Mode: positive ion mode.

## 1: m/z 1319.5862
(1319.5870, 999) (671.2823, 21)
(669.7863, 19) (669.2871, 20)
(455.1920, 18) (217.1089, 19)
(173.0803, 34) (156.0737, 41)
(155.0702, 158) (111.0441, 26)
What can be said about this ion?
C60H96NaO30+; most likely C30H48O15 as [2M+Na]+. No structure assigned. Another ion of the same compound would help confirm this. Confidence 0.86. Elutes at 6.2 min.
Assigned peaks: 1319.5870 C60H96NaO30+ (precursor) | 217.1089 C10H17O5+ | 173.0803 C8H13O4+ | 111.0441 C6H7O2+

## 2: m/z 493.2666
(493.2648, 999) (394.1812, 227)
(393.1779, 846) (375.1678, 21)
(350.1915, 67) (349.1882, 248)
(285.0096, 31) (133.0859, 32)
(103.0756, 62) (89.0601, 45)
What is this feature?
C27H38N2NaO5+; most likely C27H38N2O5 as [M+Na]+. No structure assigned. Another ion of the same compound would help confirm this. Confidence 0.75. Elutes at 6.5 min.
Assigned peaks: 493.2648 C27H38N2NaO5+ (precursor) | 393.1779 C21H26N2NaO4+ | 349.1882 C20H26N2NaO2+ | 103.0756 C5H11O2+

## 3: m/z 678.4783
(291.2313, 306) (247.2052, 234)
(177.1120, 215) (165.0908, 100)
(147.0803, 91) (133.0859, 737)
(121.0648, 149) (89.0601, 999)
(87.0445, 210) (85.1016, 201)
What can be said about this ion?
Tentatively CCCCCCCCCc1ccc(OCCOCCOCCOCCOCCOCCOCCOCCOCCOCCO)cc1 or a related isomer (C35H64O11, [M+NH4]+). Confidence 0.52. Elutes at 6.6 min.
Candidates for C35H64O11 [M+NH4]+, with the chance of each: CCCCCCCCCc1ccc(OCCOCCOCCOCCOCCOCCOCCOCCOCCOCCO)cc1, p=18% | CCCCCCC(C)(C)c1ccc(OCCOCCOCCOCCOCCOCCOCCOCCOCCOCCO)cc1, p=14% | CC(C)CC(C)CC(C)c1ccc(OCCOCCOCCOCCOCCOCCOCCOCCOCCOCCO)cc1, p=6% | other, p=62%
Assigned peaks: 291.2313 C19H31O2+ | 247.2052 C17H27O+ | 177.1120 C8H17O4+ | 165.0908 C10H13O2+ | 147.0803 C10H11O+ | 121.0648 C8H9O+ | 89.0601 C4H9O2+ | 87.0445 C4H7O2+ | 85.1016 C6H13+

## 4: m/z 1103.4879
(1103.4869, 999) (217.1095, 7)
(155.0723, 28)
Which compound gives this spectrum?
Best ion formula, uncertain: C52H79O25+. This scan alone may not settle the call. Elutes at 6.0 min.

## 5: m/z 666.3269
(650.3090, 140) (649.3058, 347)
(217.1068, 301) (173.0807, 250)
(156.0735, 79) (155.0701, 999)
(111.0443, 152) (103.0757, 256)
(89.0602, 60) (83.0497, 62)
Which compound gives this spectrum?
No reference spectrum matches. Candidate ion formulas, none certain: C37H48NO10+, score 0.24. Small ions: 89.0602 C4H9O2+. Elutes at 6.0 min.

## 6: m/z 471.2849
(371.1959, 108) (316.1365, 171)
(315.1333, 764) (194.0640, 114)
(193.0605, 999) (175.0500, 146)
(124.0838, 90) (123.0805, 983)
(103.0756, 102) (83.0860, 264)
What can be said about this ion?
Best ion formula, uncertain: C27H39N2O5+. Confidence 0.52. Elutes at 6.5 min.
Assigned peaks: 371.1959 C21H27N2O4+ | 315.1333 C17H19N2O4+ | 193.0605 C9H9N2O3+ | 175.0500 C9H7N2O2+ | 123.0805 C8H11O+ | 103.0756 C5H11O2+ | 83.0860 C6H11+

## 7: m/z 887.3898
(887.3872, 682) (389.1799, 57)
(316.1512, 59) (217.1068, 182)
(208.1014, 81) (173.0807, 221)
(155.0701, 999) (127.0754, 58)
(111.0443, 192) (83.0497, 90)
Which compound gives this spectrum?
C40H64NaO20+; most likely C40H64O20 as [M+Na]+. No structure assigned. Another ion of the same compound would help confirm this. Confidence 0.82. Elutes at 6.4 min.
Assigned peaks: 887.3872 C40H64NaO20+ (precursor) | 173.0807 C8H13O4+ | 127.0754 C7H11O2+ | 111.0443 C6H7O2+ | 83.0497 C5H7O+

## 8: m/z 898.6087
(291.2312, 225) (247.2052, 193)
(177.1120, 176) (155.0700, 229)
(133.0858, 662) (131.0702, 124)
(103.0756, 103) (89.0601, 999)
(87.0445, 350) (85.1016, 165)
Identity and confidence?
Tentatively CCCCCCCCCc1ccc(OCCOCCOCCOCCOCCOCCOCCOCCOCCOCCOCCOCCOCCOCCOCCO)cc1 or a related isomer (C45H84O16, [M+NH4]+). Confidence 0.51. Elutes at 6.6 min.
Candidates for C45H84O16 [M+NH4]+, with the chance of each: CCCCCCCCCc1ccc(OCCOCCOCCOCCOCCOCCOCCOCCOCCOCCOCCOCCOCCOCCOCCO)cc1, p=26% | other, p=74%
Assigned peaks: 291.2312 C19H31O2+ | 247.2052 C17H27O+ | 177.1120 C8H17O4+ | 131.0702 C6H11O3+ | 103.0756 C5H11O2+ | 89.0601 C4H9O2+ | 87.0445 C4H7O2+ | 85.1016 C6H13+

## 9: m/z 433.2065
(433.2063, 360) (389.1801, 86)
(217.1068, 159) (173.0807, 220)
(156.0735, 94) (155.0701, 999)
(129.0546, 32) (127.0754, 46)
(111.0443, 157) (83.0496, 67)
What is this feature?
Tentatively 1,4,7,14,17,20-hexaoxacyclohexacosane-8,13,21,26-tetrone, O=C1CCCCC(=O)OCCOCCOC(=O)CCCCC(=O)OCCOCCO1 (C20H32O10, [M+H]+). Confidence 0.67. Elutes at 5.9 min.
Candidates for C20H32O10 [M+H]+, with the chance of each: 1,4,7,14,17,20-hexaoxacyclohexacosane-8,13,21,26-tetrone, O=C1CCCCC(=O)OCCOCCOC(=O)CCCCC(=O)OCCOCCO1, p=67% | other, p=33%
Assigned peaks: 433.2063 C20H33O10+ (precursor) | 389.1801 C18H29O9+ | 217.1068 C10H17O5+ | 173.0807 C8H13O4+ | 127.0754 C7H11O2+ | 111.0443 C6H7O2+ | 83.0496 C5H7O+

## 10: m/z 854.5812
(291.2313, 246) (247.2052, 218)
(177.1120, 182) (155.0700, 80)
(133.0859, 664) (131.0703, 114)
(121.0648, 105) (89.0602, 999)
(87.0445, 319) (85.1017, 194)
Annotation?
Tentatively CCCCCCCCCc1ccc(OCCOCCOCCOCCOCCOCCOCCOCCOCCOCCOCCOCCOCCOCCO)cc1 or a related isomer (C43H80O15, [M+NH4]+). Confidence 0.52. Elutes at 6.6 min.
Candidates for C43H80O15 [M+NH4]+, with the chance of each: CCCCCCCCCc1ccc(OCCOCCOCCOCCOCCOCCOCCOCCOCCOCCOCCOCCOCCOCCO)cc1, p=33% | CCC(C)CCC(CC)c1ccc(OCCOCCOCCOCCOCCOCCOCCOCCOCCOCCOCCOCCOCCOCCO)cc1, p=6% | CCCCCCC(C)(C)c1ccc(OCCOCCOCCOCCOCCOCCOCCOCCOCCOCCOCCOCCOCCOCCO)cc1, p=4% | other, p=57%
Assigned peaks: 291.2313 C19H31O2+ | 247.2052 C17H27O+ | 177.1120 C8H17O4+ | 131.0703 C6H11O3+ | 121.0648 C8H9O+ | 89.0602 C4H9O2+ | 87.0445 C4H7O2+ | 85.1017 C6H13+

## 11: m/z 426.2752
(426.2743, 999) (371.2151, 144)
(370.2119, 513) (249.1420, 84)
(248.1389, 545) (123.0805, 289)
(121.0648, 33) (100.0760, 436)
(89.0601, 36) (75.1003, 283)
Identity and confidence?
Best ion formula, uncertain: C25H36N3O3+. Confidence 0.66. Elutes at 6.4 min.
Assigned peaks: 426.2743 C25H36N3O3+ (precursor) | 370.2119 C21H28N3O3+ | 248.1389 C13H18N3O2+ | 123.0805 C8H11O+ | 121.0648 C8H9O+ | 100.0760 C5H10NO+

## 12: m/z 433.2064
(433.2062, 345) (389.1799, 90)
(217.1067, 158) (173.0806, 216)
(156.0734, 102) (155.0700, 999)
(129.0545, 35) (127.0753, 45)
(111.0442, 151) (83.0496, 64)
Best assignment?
Tentatively 1,4,7,14,17,20-hexaoxacyclohexacosane-8,13,21,26-tetrone, O=C1CCCCC(=O)OCCOCCOC(=O)CCCCC(=O)OCCOCCO1 (C20H32O10, [M+H]+). Confidence 0.67. Elutes at 6.6 min.
Candidates for C20H32O10 [M+H]+, with the chance of each: 1,4,7,14,17,20-hexaoxacyclohexacosane-8,13,21,26-tetrone, O=C1CCCCC(=O)OCCOCCOC(=O)CCCCC(=O)OCCOCCO1, p=67% | other, p=33%
Assigned peaks: 433.2062 C20H33O10+ (precursor) | 389.1799 C18H29O9+ | 217.1067 C10H17O5+ | 173.0806 C8H13O4+ | 127.0753 C7H11O2+ | 111.0442 C6H7O2+ | 83.0496 C5H7O+

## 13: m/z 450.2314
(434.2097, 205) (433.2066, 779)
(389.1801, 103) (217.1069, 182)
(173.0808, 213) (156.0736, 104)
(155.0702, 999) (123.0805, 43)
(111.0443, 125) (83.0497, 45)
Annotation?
Likely 1,4,7,14,17,20-hexaoxacyclohexacosane-8,13,21,26-tetrone, O=C1CCCCC(=O)OCCOCCOC(=O)CCCCC(=O)OCCOCCO1 (C20H32O10, [M+NH4]+). Confidence 0.74. Elutes at 6.3 min.
Candidates for C20H32O10 [M+NH4]+, with the chance of each: 1,4,7,14,17,20-hexaoxacyclohexacosane-8,13,21,26-tetrone, O=C1CCCCC(=O)OCCOCCOC(=O)CCCCC(=O)OCCOCCO1, p=74% | other, p=26%
Assigned peaks: 433.2066 C20H33O10+ | 389.1801 C18H29O9+ | 217.1069 C10H17O5+ | 173.0808 C8H13O4+ | 123.0805 C8H11O+ | 111.0443 C6H7O2+ | 83.0497 C5H7O+

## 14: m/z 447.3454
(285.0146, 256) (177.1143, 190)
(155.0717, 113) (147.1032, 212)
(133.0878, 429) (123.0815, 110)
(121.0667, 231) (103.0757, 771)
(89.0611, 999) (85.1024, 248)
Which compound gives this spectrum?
Best ion formula, uncertain: C28H47O4+. The call may need more than this one scan. Confidence 0.57. Elutes at 6.6 min.
Candidates for C28H46O4 [M+H]+, with the chance of each: 13'-Carboxy-gamma-tocopherol, Cc1c(O)cc2c(c1C)OC(C)(CCCC(C)CCCC(C)CCCC(C)C(=O)O)CC2, p=26% | COc1cc(C)c2c(c1)CCC(C)(CCCC(C)CCCC(C)CCCC(C)C(=O)O)O2, p=3% | other, p=71%
Assigned peaks: 123.0815 C8H11O+ | 103.0757 C5H11O2+ | 85.1024 C6H13+

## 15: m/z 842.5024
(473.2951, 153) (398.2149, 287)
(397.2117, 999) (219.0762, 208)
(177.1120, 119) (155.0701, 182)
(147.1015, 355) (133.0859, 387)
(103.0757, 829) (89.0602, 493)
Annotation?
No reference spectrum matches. Formula: undetermined. Small ions: 89.0602 C4H9O2+. Often a marker: 89.0602 (polyethylene glycol unit); isomers are possible. Elutes at 6.0 min.

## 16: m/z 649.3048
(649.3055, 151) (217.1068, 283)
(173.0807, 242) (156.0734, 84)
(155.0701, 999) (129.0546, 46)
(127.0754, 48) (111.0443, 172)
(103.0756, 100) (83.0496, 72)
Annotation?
Best ion formula, uncertain: C30H49O15+. Confidence 0.66. Elutes at 5.9 min.
Candidates for C30H48O15 [M+H]+, with the chance of each: O=C1CCCCC(=O)OCCOCCOC(=O)CCCCC(=O)OCCOCCOC(=O)CCCCC(=O)OCCOCCO1 (in silico), p=22% | other, p=78%
Assigned peaks: 649.3055 C30H49O15+ (precursor) | 217.1068 C10H17O5+ | 173.0807 C8H13O4+ | 129.0546 C6H9O3+ | 127.0754 C7H11O2+ | 111.0443 C6H7O2+ | 103.0756 C5H11O2+ | 83.0496 C5H7O+

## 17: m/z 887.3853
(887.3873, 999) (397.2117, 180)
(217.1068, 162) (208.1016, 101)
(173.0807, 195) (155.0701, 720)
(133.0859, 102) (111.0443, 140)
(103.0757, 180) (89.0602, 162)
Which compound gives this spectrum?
C40H64NaO20+; most likely C40H64O20 as [M+Na]+. No structure assigned. Another ion of the same compound would help confirm this. Confidence 0.84. Elutes at 6.1 min.
Assigned peaks: 887.3873 C40H64NaO20+ (precursor) | 173.0807 C8H13O4+ | 111.0443 C6H7O2+ | 103.0757 C5H11O2+ | 89.0602 C4H9O2+

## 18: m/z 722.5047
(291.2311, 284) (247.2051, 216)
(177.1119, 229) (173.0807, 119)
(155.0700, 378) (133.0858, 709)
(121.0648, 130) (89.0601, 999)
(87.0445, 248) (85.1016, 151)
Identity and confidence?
Tentatively CCCCCCCCCc1ccc(OCCOCCOCCOCCOCCOCCOCCOCCOCCOCCOCCO)cc1 or a related isomer (C37H68O12, [M+NH4]+). Class: Phenol ethers. Confidence 0.52. Elutes at 6.6 min.
Candidates for C37H68O12 [M+NH4]+, with the chance of each: CCCCCCCCCc1ccc(OCCOCCOCCOCCOCCOCCOCCOCCOCCOCCOCCO)cc1, p=34% | CCCCCCC(C)(C)c1ccc(OCCOCCOCCOCCOCCOCCOCCOCCOCCOCCOCCO)cc1, p=9% | CCC(C)CCC(CC)c1ccc(OCCOCCOCCOCCOCCOCCOCCOCCOCCOCCOCCO)cc1, p=4% | other, p=53%
Assigned peaks: 291.2311 C19H31O2+ | 247.2051 C17H27O+ | 177.1119 C8H17O4+ | 173.0807 C8H13O4+ | 121.0648 C8H9O+ | 89.0601 C4H9O2+ | 87.0445 C4H7O2+ | 85.1016 C6H13+

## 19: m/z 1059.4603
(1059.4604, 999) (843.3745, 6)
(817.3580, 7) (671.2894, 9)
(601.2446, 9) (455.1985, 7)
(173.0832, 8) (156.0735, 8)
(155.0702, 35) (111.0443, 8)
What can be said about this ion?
C48H76NaO24+; most likely C48H76O24 as [M+Na]+. No structure assigned. Another ion of the same compound would help confirm this. Confidence 0.72. Elutes at 5.9 min.
Assigned peaks: 1059.4604 C48H76NaO24+ (precursor) | 817.3580 C31H61O24+ | 601.2446 C26H42NaO14+ | 111.0443 C6H7O2+

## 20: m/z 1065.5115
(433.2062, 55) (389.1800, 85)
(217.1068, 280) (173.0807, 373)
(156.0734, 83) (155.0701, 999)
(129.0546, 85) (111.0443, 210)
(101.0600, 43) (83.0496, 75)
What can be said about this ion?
Best ion formula, uncertain: C50H81O24+. Confidence 0.85. Elutes at 6.2 min.
Assigned peaks: 433.2062 C20H33O10+ | 389.1800 C18H29O9+ | 217.1068 C10H17O5+ | 173.0807 C8H13O4+ | 129.0546 C6H9O3+ | 111.0443 C6H7O2+ | 101.0600 C5H9O2+ | 83.0496 C5H7O+

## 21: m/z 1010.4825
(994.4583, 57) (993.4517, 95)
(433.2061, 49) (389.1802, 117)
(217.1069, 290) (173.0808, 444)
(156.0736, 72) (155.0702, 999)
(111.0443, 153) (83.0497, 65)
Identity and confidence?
Best ion formula, uncertain: C46H76NO23+. Confidence 0.58. Elutes at 6.0 min.
Assigned peaks: 994.4583 C45H72NO23+ | 993.4517 C46H73O23+ | 433.2061 C20H33O10+ | 389.1802 C18H29O9+ | 217.1069 C10H17O5+ | 173.0808 C8H13O4+ | 111.0443 C6H7O2+ | 83.0497 C5H7O+

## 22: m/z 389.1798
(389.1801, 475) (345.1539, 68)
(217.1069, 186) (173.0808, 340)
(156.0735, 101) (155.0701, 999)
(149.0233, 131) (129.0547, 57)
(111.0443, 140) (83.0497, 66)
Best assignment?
Tentatively 1,4,7,14,17-pentaoxacyclotricosane-8,13,18,23-tetrone, O=C1CCCCC(=O)OCCOC(=O)CCCCC(=O)OCCOCCO1 (C18H28O9, [M+H]+). Confidence 0.65. Elutes at 5.9 min.
Candidates for C18H28O9 [M+H]+, with the chance of each: 1,4,7,14,17-pentaoxacyclotricosane-8,13,18,23-tetrone, O=C1CCCCC(=O)OCCOC(=O)CCCCC(=O)OCCOCCO1, p=65% | other, p=35%
Assigned peaks: 389.1801 C18H29O9+ (precursor) | 345.1539 C16H25O8+ | 217.1069 C10H17O5+ | 173.0808 C8H13O4+ | 149.0233 C8H5O3+ | 129.0547 C6H9O3+ | 111.0443 C6H7O2+ | 83.0497 C5H7O+

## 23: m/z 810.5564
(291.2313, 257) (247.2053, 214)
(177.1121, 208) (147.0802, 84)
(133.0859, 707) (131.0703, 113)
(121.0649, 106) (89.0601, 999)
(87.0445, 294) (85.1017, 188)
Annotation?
Tentatively CCCCCCCCCc1ccc(OCCOCCOCCOCCOCCOCCOCCOCCOCCOCCOCCOCCOCCO)cc1 or a related isomer (C41H76O14, [M+NH4]+). Confidence 0.52. Elutes at 6.6 min.
Candidates for C41H76O14 [M+NH4]+, with the chance of each: CCCCCCCCCc1ccc(OCCOCCOCCOCCOCCOCCOCCOCCOCCOCCOCCOCCOCCO)cc1, p=23% | CCCCCCC(C)(C)c1ccc(OCCOCCOCCOCCOCCOCCOCCOCCOCCOCCOCCOCCOCCO)cc1, p=5% | CCC(C)CCC(CC)c1ccc(OCCOCCOCCOCCOCCOCCOCCOCCOCCOCCOCCOCCOCCO)cc1, p=5% | CCCCCC(C)(CC)c1ccc(OCCOCCOCCOCCOCCOCCOCCOCCOCCOCCOCCOCCOCCO)cc1, p=3% | other, p=64%
Assigned peaks: 291.2313 C19H31O2+ | 247.2053 C17H27O+ | 177.1121 C8H17O4+ | 147.0802 C10H11O+ | 131.0703 C6H11O3+ | 121.0649 C8H9O+ | 89.0601 C4H9O2+ | 87.0445 C4H7O2+ | 85.1017 C6H13+

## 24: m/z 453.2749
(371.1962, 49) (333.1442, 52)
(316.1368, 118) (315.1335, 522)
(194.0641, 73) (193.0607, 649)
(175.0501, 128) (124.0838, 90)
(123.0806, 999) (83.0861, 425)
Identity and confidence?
Best ion formula, uncertain: C27H37N2O4+. Confidence 0.52. Elutes at 6.1 min.
Assigned peaks: 371.1962 C21H27N2O4+ | 315.1335 C17H19N2O4+ | 193.0607 C9H9N2O3+ | 175.0501 C9H7N2O2+ | 123.0806 C8H11O+ | 83.0861 C6H11+

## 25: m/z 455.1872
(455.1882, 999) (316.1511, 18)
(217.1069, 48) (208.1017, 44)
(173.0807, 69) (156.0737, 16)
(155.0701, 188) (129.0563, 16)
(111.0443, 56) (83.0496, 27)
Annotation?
Tentatively Lactone G (AA-DEG), O=C1CCCCC(=O)OCCOCCO1 (C10H16O5, [2M+Na]+). Another ion of the same compound would help confirm this. Confidence 0.56. Elutes at 5.9 min.
Assigned peaks: 455.1882 C20H32NaO10+ (precursor) | 217.1069 C10H17O5+ | 173.0807 C8H13O4+ | 111.0443 C6H7O2+ | 83.0496 C5H7O+

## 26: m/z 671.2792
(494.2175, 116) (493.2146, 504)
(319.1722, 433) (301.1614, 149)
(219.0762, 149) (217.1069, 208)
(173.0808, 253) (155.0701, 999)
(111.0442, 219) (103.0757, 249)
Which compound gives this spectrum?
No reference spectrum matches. Candidate ion formulas, none certain: C32H44N2NaO12+, score 0.09. Elutes at 6.1 min.

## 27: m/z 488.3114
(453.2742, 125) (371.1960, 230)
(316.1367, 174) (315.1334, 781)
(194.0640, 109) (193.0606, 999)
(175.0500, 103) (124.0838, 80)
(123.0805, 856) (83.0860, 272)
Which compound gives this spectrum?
C27H42N3O5+; most likely C27H38N2O5 as [M+NH4]+. No structure assigned. Confidence 0.89. Elutes at 6.4 min.
Assigned peaks: 453.2742 C27H37N2O4+ | 371.1960 C21H27N2O4+ | 315.1334 C17H19N2O4+ | 193.0606 C9H9N2O3+ | 175.0500 C9H7N2O2+ | 123.0805 C8H11O+ | 83.0860 C6H11+

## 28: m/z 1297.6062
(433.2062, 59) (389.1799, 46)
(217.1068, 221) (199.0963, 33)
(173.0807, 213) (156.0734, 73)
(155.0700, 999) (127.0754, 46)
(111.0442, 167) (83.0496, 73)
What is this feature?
Best ion formula, uncertain: C60H97O30+. Confidence 0.66. Elutes at 6.2 min.
Assigned peaks: 433.2062 C20H33O10+ | 389.1799 C18H29O9+ | 217.1068 C10H17O5+ | 173.0807 C8H13O4+ | 127.0754 C7H11O2+ | 111.0442 C6H7O2+ | 83.0496 C5H7O+

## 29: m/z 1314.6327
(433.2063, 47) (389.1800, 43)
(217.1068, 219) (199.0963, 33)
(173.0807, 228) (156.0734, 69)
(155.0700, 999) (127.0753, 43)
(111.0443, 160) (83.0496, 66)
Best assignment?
C60H100NO30+; most likely C30H48O15 as [2M+NH4]+. No structure assigned. Another ion of the same compound would help confirm this. Confidence 0.89. Elutes at 6.2 min.
Assigned peaks: 433.2063 C20H33O10+ | 389.1800 C18H29O9+ | 217.1068 C10H17O5+ | 173.0807 C8H13O4+ | 127.0753 C7H11O2+ | 111.0443 C6H7O2+ | 83.0496 C5H7O+

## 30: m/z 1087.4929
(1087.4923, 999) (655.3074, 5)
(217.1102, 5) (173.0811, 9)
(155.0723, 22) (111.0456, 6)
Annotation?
Best ion formula, uncertain: C50H80NaO24+. Another ion of the same compound would help confirm this. Elutes at 6.2 min.

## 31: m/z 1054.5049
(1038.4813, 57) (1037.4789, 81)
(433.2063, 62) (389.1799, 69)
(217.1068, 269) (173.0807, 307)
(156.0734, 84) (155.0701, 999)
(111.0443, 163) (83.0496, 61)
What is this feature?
Best ion formula, uncertain: C48H80NO24+. Confidence 0.69. Elutes at 5.9 min.
Assigned peaks: 1038.4813 C47H76NO24+ | 1037.4789 C48H77O24+ | 433.2063 C20H33O10+ | 389.1799 C18H29O9+ | 217.1068 C10H17O5+ | 173.0807 C8H13O4+ | 111.0443 C6H7O2+ | 83.0496 C5H7O+

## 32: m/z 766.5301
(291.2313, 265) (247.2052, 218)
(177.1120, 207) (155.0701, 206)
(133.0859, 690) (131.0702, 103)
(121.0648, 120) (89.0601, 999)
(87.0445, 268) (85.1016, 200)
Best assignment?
Tentatively CCCCCCCCCc1ccc(OCCOCCOCCOCCOCCOCCOCCOCCOCCOCCOCCOCCO)cc1 or a related isomer (C39H72O13, [M+NH4]+). Confidence 0.52. Elutes at 6.6 min.
Candidates for C39H72O13 [M+NH4]+, with the chance of each: CCCCCCCCCc1ccc(OCCOCCOCCOCCOCCOCCOCCOCCOCCOCCOCCOCCO)cc1, p=33% | CCCCCCC(C)(C)c1ccc(OCCOCCOCCOCCOCCOCCOCCOCCOCCOCCOCCOCCO)cc1, p=4% | other, p=63%
Assigned peaks: 291.2313 C19H31O2+ | 247.2052 C17H27O+ | 177.1120 C8H17O4+ | 131.0702 C6H11O3+ | 121.0648 C8H9O+ | 89.0601 C4H9O2+ | 87.0445 C4H7O2+ | 85.1016 C6H13+

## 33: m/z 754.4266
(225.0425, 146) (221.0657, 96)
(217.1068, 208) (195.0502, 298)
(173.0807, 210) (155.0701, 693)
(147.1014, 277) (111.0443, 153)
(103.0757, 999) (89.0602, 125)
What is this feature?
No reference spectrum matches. Formula: undetermined. Small ions: 89.0602 C4H9O2+. Elutes at 6.0 min.

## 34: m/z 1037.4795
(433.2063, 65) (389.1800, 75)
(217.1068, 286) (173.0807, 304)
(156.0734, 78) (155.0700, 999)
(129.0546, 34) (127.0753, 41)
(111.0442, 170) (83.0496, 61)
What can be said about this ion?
Best ion formula, uncertain: C48H77O24+. Confidence 0.85. Elutes at 5.9 min.
Assigned peaks: 433.2063 C20H33O10+ | 389.1800 C18H29O9+ | 217.1068 C10H17O5+ | 173.0807 C8H13O4+ | 127.0753 C7H11O2+ | 111.0442 C6H7O2+ | 83.0496 C5H7O+

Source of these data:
Organism or sample type: Homo sapiens
Mass spectrometer: Q Exactive
Study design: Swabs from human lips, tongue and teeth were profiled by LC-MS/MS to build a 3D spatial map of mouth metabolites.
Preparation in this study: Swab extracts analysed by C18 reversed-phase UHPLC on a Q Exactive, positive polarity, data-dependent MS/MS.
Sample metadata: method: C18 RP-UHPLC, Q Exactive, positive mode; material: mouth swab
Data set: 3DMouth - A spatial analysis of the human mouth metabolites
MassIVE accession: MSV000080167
